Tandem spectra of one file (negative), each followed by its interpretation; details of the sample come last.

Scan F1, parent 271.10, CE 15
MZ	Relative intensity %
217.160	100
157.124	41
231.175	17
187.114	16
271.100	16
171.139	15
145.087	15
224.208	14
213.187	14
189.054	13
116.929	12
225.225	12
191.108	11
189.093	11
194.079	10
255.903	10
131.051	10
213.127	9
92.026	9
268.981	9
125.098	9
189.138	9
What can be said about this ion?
Small ions: 157.124 C9H17O2-, 145.087 C7H13O3-. Formula: undetermined. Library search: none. Retention time: 728 s.

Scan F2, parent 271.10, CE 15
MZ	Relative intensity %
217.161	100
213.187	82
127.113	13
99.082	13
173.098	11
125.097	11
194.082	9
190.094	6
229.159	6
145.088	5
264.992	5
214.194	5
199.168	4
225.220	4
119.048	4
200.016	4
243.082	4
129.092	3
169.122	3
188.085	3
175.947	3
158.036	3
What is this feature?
Small ions: 127.113 C8H15O-, 125.097 C8H13O-, 99.082 C6H11O-. Formula: undetermined. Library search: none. Retention time: 718 s.

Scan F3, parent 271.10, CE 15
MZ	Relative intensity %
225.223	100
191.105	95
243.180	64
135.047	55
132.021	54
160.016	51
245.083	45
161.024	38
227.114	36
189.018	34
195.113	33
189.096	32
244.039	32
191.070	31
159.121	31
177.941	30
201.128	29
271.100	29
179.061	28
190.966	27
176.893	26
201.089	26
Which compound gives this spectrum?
The ion at 135.047 would be the monomer if this is a proton-bound dimer. Formula: undetermined. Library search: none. Retention time: 749 s.

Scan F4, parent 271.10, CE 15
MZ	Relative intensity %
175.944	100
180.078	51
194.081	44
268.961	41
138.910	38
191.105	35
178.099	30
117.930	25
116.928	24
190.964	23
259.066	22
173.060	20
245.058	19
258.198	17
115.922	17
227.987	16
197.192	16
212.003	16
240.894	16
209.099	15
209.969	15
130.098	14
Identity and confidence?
Small ions: 130.098 C5H12N3O-. Formula: undetermined. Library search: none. Retention time: 821 s.

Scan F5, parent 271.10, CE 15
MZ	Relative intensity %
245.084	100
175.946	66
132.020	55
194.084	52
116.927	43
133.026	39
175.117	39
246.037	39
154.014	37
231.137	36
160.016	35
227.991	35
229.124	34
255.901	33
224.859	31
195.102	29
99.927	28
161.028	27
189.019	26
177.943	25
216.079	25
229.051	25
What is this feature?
Formula: undetermined. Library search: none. Retention time: 774 s.

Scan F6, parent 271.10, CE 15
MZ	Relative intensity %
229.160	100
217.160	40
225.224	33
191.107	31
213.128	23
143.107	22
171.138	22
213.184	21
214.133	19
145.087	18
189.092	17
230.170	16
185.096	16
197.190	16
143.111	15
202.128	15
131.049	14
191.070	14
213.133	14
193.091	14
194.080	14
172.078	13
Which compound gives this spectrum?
Small ions: 145.087 C7H13O3-. Formula: undetermined. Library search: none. Retention time: 732 s.

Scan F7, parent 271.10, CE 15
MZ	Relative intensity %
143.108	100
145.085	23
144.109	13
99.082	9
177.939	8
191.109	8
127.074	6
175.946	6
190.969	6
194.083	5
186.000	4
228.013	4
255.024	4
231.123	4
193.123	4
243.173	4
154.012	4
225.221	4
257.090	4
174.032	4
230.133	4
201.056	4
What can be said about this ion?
Small ions: 143.108 C8H15O2-, 99.082 C6H11O-. Formula: undetermined. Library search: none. Retention time: 741 s.

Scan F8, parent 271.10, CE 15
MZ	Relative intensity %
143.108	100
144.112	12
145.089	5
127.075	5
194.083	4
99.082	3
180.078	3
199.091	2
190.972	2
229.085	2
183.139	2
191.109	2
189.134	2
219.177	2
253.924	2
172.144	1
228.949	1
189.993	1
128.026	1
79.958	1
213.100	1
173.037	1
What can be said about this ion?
Small ions: 143.108 C8H15O2-. Formula: undetermined. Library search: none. Retention time: 737 s.

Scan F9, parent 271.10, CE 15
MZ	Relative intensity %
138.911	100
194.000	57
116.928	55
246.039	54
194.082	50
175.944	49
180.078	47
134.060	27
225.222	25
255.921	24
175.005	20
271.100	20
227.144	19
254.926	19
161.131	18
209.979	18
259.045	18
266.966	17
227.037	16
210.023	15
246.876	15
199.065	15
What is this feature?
Formula: undetermined. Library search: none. Retention time: 852 s.

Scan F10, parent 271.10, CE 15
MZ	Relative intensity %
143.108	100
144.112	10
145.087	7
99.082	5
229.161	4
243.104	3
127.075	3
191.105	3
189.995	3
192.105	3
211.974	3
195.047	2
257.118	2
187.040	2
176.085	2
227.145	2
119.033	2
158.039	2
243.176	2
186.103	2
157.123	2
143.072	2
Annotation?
Small ions: 145.087 C7H13O3-, 143.108 C8H15O2-. Formula: undetermined. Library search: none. Retention time: 739 s.

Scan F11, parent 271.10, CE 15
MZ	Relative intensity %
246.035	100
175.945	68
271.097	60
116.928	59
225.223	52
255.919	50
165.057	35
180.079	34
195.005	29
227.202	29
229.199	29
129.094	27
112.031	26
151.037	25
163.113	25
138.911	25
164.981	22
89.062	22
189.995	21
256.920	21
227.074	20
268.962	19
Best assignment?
Small ions: 163.113 C11H15O-. Formula: undetermined. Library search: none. Retention time: 831 s.

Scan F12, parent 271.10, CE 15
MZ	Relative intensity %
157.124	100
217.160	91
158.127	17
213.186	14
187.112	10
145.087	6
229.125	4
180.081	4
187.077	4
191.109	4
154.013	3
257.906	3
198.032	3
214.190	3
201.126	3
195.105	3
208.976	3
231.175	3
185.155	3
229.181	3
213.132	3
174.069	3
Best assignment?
Small ions: 157.124 C9H17O2-, 145.087 C7H13O3-. Formula: undetermined. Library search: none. Retention time: 724 s.

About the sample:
Instrument: Waters SYNAPT G2-S
